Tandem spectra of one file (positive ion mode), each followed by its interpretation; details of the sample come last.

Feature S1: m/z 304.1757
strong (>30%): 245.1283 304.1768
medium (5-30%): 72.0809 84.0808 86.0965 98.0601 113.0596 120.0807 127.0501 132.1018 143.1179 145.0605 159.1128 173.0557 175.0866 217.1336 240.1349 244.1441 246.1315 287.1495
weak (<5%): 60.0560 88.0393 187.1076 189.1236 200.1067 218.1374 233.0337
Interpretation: [M+H]+ of C15H21N5O2; probably N=C(N)NCCCC1NC(=O)C(Cc2ccccc2)NC1=O or a near isomer. Likely class: Carboxylic acids and derivatives. tR 0.7 min.
Possible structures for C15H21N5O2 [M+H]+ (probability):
N=C(N)NCCCC1NC(=O)C(Cc2ccccc2)NC1=O (0.71)
something else (0.29)
Peak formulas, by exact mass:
72.0809 C4H10N+
84.0808 C5H10N+
86.0965 C5H12N+
98.0601 C5H8NO+
113.0596 C6H9O2+
120.0807 C8H10N+
127.0501 C5H7N2O2+
132.1018 C6H14NO2+
143.1179 C7H15N2O+
159.1128 C7H15N2O2+
175.0866 C10H11N2O+
200.1067 C13H14NO+
217.1336 C13H17N2O+ loss of C2H5N3O
244.1441 C14H18N3O+ loss of CH4N2O
245.1283 C14H17N2O2+ loss of CH5N3
287.1495 C15H19N4O2+ loss of NH3
304.1768 C15H22N5O2+ (precursor)

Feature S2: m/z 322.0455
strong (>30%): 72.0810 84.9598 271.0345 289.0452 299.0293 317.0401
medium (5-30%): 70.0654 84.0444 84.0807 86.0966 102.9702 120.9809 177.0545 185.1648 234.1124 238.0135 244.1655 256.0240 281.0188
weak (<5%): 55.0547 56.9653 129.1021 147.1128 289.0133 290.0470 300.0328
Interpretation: Fragments with one fitting formula: 86.0966 C5H12N+, 84.0807 C5H10N+, 84.0444 C4H6NO+, 72.0810 C4H10N+, 70.0654 C4H8N+. No confident formula. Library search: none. tR 0.7 min.

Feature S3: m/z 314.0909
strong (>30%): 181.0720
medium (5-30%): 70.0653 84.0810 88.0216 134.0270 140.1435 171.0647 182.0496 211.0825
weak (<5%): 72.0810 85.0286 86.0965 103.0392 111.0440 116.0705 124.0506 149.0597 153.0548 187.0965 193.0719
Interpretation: Tentative composition C11H16N5O4S+. Likely class: Imidazopyrimidines. tR 0.6 min.
Possible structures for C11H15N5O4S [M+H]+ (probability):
Cn1c(=O)c2c(ncn2CSCC(N)C(=O)O)n(C)c1=O (in silico) (0.13)
Cn1c(=O)c2c(ncn2CNC(CS)C(=O)O)n(C)c1=O (in silico) (0.03)
something else (0.84)
Peak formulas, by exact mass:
70.0653 C4H8N+
84.0810 C5H10N+
85.0286 C4H5O2+
88.0216 C3H6NS+
111.0440 C6H7O2+
124.0506 C5H6N3O+
134.0270 C4H8NO2S+
171.0647 C8H11O4+
181.0720 C7H9N4O2+
182.0496 C6H8N5S+
211.0825 C8H11N4O3+

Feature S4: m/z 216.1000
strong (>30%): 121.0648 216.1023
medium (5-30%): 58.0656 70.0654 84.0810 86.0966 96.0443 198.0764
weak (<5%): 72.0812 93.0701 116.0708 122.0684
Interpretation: Ion C13H14NO2+, likely [M+H]+ of C13H13NO2; structure open. tR 0.7 min.
Peak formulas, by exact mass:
58.0656 C3H8N+
70.0654 C4H8N+
84.0810 C5H10N+
96.0443 C5H6NO+
121.0648 C8H9O+ loss of C5H5NO
216.1023 C13H14NO2+ (precursor)

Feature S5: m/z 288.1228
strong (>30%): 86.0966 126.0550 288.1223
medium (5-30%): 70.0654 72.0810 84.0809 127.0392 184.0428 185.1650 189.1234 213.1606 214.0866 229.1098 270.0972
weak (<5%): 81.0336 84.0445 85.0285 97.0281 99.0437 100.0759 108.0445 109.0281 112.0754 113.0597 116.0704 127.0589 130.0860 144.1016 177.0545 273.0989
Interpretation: Tentative composition C16H18NO4+. tR 0.6 min.
Peak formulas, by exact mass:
70.0654 C4H8N+
72.0810 C4H10N+
81.0336 C5H5O+
84.0445 C4H6NO+
84.0809 C5H10N+
86.0966 C5H12N+
99.0437 C5H7O2+
109.0281 C6H5O2+
116.0704 C5H10NO2+
126.0550 C6H8NO2+
127.0392 C6H7O3+
130.0860 C6H12NO2+
214.0866 C13H12NO2+ loss of C3H6O2
229.1098 C14H15NO2+•
288.1223 C16H18NO4+ (precursor)

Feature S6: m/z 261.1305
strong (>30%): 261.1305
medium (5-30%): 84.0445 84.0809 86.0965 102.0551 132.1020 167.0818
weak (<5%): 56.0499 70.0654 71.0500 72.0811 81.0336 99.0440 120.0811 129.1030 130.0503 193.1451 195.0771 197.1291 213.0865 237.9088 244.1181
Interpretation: Fragments with one fitting formula: 167.0818 C8H11N2O2+, 132.1020 C6H14NO2+, 120.0811 C8H10N+, 102.0551 C4H8NO2+, 86.0965 C5H12N+, 84.0809 C5H10N+, 84.0445 C4H6NO+, 81.0336 C5H5O+, 72.0811 C4H10N+, 70.0654 C4H8N+, 56.0499 C3H6N+. Ranked ion formulas (unconfirmed): C8H17N6O4+ 0.10. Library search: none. tR 0.7 min.

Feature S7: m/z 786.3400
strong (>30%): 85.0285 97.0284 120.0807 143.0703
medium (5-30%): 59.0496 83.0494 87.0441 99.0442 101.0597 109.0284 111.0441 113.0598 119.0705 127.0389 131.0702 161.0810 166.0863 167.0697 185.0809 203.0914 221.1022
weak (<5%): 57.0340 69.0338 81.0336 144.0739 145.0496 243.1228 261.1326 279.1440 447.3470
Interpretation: Fragments with one fitting formula: 161.0810 C7H13O4+, 143.0703 C7H11O3+, 131.0702 C6H11O3+, 127.0389 C6H7O3+, 120.0807 C8H10N+, 119.0705 C5H11O3+, 113.0598 C6H9O2+, 111.0441 C6H7O2+, 109.0284 C6H5O2+, 101.0597 C5H9O2+, 99.0442 C5H7O2+, 97.0284 C5H5O2+, 87.0441 C4H7O2+, 85.0285 C4H5O2+, 83.0494 C5H7O+, 59.0496 C3H7O+. No confident formula. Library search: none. tR 0.5 min.

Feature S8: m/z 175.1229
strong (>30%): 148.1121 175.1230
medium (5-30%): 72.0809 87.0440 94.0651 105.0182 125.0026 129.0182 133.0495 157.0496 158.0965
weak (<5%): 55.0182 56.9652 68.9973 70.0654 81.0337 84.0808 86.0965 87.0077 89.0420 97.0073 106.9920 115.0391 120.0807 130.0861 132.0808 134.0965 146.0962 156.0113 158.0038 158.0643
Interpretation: Ion C11H15N2+, likely [M+H]+ of C11H14N2; structure open. tR 0.7 min.

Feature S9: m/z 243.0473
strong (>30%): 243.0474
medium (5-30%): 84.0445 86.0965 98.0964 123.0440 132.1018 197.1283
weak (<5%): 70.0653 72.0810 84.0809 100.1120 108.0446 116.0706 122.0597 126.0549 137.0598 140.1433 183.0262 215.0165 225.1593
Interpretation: Fragments with one fitting formula: 108.0446 C6H6NO+, 84.0445 C4H6NO+. No confident formula. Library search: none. tR 0.6 min.

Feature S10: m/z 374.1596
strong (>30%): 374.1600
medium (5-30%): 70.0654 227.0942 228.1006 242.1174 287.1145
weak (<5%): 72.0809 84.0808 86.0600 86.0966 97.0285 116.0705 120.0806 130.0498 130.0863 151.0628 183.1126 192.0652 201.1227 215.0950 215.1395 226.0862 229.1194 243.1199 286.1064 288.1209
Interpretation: Tentative composition C20H24NO6+. tR 0.5 min.
Peak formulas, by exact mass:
70.0654 C4H8N+
72.0809 C4H10N+
84.0808 C5H10N+
86.0600 C4H8NO+
86.0966 C5H12N+
97.0285 C5H5O2+
116.0705 C5H10NO2+
120.0806 C8H10N+
130.0498 C5H8NO3+
130.0863 C6H12NO2+
192.0652 C10H10NO3+
226.0862 C14H12NO2+
227.0942 C14H13NO2+•
242.1174 C15H16NO2+
286.1064 C16H16NO4+ loss of C4H8O2
287.1145 C16H17NO4+•
374.1600 C20H24NO6+ (precursor)

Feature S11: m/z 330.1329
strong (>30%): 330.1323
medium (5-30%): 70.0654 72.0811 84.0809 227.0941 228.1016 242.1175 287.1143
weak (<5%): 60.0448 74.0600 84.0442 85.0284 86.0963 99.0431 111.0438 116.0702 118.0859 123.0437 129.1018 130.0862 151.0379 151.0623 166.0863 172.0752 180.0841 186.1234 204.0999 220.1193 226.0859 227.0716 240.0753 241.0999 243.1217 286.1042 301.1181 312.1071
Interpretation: Tentative composition C18H20NO5+. tR 0.6 min.
Peak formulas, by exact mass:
70.0654 C4H8N+
72.0811 C4H10N+
74.0600 C3H8NO+
84.0442 C4H6NO+
84.0809 C5H10N+
85.0284 C4H5O2+
86.0963 C5H12N+
111.0438 C6H7O2+
116.0702 C5H10NO2+
118.0859 C5H12NO2+
123.0437 C7H7O2+
130.0862 C6H12NO2+
166.0863 C9H12NO2+
172.0752 C11H10NO+
226.0859 C14H12NO2+
227.0941 C14H13NO2+•
228.1016 C14H14NO2+
242.1175 C15H16NO2+ loss of C3H4O3
287.1143 C16H17NO4+•
330.1323 C18H20NO5+ (precursor)

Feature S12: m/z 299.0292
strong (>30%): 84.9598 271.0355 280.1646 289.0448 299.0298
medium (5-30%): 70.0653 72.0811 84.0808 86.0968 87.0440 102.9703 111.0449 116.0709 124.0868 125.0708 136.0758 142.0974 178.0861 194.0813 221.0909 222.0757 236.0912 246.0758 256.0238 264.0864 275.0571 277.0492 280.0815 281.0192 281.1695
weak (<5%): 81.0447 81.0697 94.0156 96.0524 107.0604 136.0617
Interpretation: Neutral losses: CO to 271.0355, HNCO to 256.0238. Fragments with one fitting formula: 116.0709 C5H10NO2+, 87.0440 C4H7O2+, 86.0968 C5H12N+, 84.0808 C5H10N+, 72.0811 C4H10N+, 70.0653 C4H8N+. No confident formula. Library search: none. tR 0.7 min.

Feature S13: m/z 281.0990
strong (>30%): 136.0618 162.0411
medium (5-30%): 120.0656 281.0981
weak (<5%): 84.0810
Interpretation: [M+H]+ of C10H12N6O4; best candidate, uncertain: 3-hydroxy-2-(7H-purin-6-ylcarbamoylamino)butanoic acid, CC(O)C(NC(=O)Nc1ncnc2nc[nH]c12)C(=O)O. tR 0.8 min.
Possible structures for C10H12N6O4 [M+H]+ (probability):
3-hydroxy-2-(7H-purin-6-ylcarbamoylamino)butanoic acid, CC(O)C(NC(=O)Nc1ncnc2nc[nH]c12)C(=O)O (0.66)
something else (0.34)
Peak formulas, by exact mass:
120.0656 C4H10NO3+
136.0618 C5H6N5+
162.0411 C6H4N5O+
281.0981 C10H13N6O4+ (precursor)

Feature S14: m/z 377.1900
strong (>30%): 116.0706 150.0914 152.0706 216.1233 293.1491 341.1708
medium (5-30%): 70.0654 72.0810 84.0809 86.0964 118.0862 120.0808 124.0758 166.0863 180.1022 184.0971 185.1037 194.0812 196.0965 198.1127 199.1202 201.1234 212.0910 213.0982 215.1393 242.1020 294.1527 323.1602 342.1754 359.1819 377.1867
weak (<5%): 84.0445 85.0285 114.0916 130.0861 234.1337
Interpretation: Ion C16H29N2O8+, likely [M+H]+ of C16H28N2O8; structure open. Likely class: Carboxylic acids and derivatives. tR 0.5 min.
Possible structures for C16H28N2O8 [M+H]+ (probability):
CC(C)C(NCC(=O)C(O)C(O)C(O)CO)C(=O)N1CCCC1C(=O)O (in silico) (0.09)
CC(C)C(NCC1(O)OC(CO)C(O)C1O)C(=O)N1CCCC1C(=O)O (in silico) (0.05)
something else (0.86)
Peak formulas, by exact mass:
70.0654 C4H8N+
72.0810 C4H10N+
84.0445 C4H6NO+
84.0809 C5H10N+
85.0285 C4H5O2+
86.0964 C5H12N+
114.0916 C6H12NO+
116.0706 C5H10NO2+
118.0862 C5H12NO2+
120.0808 C8H10N+
124.0758 C7H10NO+
130.0861 C6H12NO2+
150.0914 C9H12NO+
152.0706 C8H10NO2+
166.0863 C9H12NO2+
180.1022 C10H14NO2+
184.0971 C9H14NO3+
194.0812 C10H12NO3+
196.0965 C10H14NO3+
198.1127 C10H16NO3+
201.1234 C9H17N2O3+
212.0910 C10H14NO4+
215.1393 C10H19N2O3+
216.1233 C10H18NO4+
234.1337 C10H20NO5+
242.1020 C11H16NO5+
293.1491 C15H21N2O4+ loss of CH8O4
323.1602 C16H23N2O5+ loss of 3 H2O
341.1708 C16H25N2O6+ loss of 2 H2O
359.1819 C16H27N2O7+ loss of H2O

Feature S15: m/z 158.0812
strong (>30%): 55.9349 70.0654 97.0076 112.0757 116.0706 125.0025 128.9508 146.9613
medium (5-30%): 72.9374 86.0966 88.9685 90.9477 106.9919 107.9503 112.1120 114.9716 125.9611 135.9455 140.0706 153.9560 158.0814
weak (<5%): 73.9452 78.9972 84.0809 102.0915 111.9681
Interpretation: Likely N-acetylproline, CC(=O)N1CCCC1C(=O)O (C7H11NO3, [M+H]+). Much of the strong signal is not assigned to this ion. tR 0.6 min.

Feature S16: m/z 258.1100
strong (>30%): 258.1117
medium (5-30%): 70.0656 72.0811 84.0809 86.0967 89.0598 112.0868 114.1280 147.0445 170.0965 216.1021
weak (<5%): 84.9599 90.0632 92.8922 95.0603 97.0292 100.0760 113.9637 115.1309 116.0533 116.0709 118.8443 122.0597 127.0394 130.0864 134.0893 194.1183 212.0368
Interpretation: Fragments with one fitting formula: 130.0864 C6H12NO2+, 127.0394 C6H7O3+, 116.0709 C5H10NO2+, 114.1280 C7H16N+, 112.0868 C5H10N3+, 100.0760 C5H10NO+, 95.0603 C5H7N2+, 89.0598 C4H9O2+, 86.0967 C5H12N+, 84.0809 C5H10N+, 72.0811 C4H10N+, 70.0656 C4H8N+. No confident formula. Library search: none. tR 0.8 min.

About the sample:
Organism or sample type: Homo sapiens
Acquired on: Q Exactive
Preparation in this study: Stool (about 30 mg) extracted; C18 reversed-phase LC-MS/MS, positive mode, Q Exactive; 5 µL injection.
This injection: material: feces; clinical group: inflammatory bowel disease; method: C18 reversed-phase, positive mode, Q Exactive
Project: SEED - Hyperbaric
Repository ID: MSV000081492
